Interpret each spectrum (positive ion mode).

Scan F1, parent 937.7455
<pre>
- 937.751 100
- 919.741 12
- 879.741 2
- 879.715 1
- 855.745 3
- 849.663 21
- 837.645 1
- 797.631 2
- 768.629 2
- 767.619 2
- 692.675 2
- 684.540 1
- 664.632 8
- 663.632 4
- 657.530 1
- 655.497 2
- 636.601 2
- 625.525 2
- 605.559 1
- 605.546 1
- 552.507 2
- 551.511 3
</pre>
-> Tentative composition C57H102NaO8+. RT 11.5 min.
Peak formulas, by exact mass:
- 655.497: C41H67O6+
- 663.632: C43H83O4+
- 849.663: C52H90NaO7+
- 879.741: C55H100NaO6+
- 919.741: C57H100NaO7+
- 937.751: C57H102NaO8+ (precursor)

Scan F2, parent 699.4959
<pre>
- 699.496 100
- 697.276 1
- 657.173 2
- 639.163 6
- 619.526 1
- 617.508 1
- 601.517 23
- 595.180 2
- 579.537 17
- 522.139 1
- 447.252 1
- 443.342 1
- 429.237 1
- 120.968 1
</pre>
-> Ion C37H73NaO8P+, likely [M+Na]+ of C37H73O8P; structure open. Class: Glycerophospholipids. Confidence 0.81. RT 12.6 min.
Peak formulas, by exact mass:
- 447.252: C22H40O7P+
- 579.537: C35H72NaO4+
- 601.517: C37H70NaO4+
- 699.496: C37H73NaO8P+ (precursor)

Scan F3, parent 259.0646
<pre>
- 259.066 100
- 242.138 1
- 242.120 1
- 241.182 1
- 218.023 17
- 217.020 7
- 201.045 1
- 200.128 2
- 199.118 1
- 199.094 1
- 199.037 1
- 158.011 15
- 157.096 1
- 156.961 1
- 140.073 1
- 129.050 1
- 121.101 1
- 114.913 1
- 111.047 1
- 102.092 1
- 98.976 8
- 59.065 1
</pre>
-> Probably not a sample metabolite as such: iron adduct ion, FeC13H17NO+. Confidence 0.67. RT 12.3 min.

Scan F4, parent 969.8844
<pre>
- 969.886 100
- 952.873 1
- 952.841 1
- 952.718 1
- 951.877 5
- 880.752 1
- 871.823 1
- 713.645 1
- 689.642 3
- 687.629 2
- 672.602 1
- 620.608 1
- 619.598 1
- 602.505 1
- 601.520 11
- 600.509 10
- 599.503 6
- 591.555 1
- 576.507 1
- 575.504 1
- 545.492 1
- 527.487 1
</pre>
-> Tentative composition C63H117O6+. RT 11.4 min.
Peak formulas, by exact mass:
- 545.492: C36H65O3+
- 575.504: C37H67O4+
- 599.503: C39H67O4+
- 601.520: C39H69O4+
- 687.629: C45H83O4+
- 713.645: C47H85O4+
- 951.877: C63H115O5+
- 969.886: C63H117O6+ (precursor)

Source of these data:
Species named by the depositors: Homo sapiens/Rattus norvegicus
Method: QTOF positive mode
Title: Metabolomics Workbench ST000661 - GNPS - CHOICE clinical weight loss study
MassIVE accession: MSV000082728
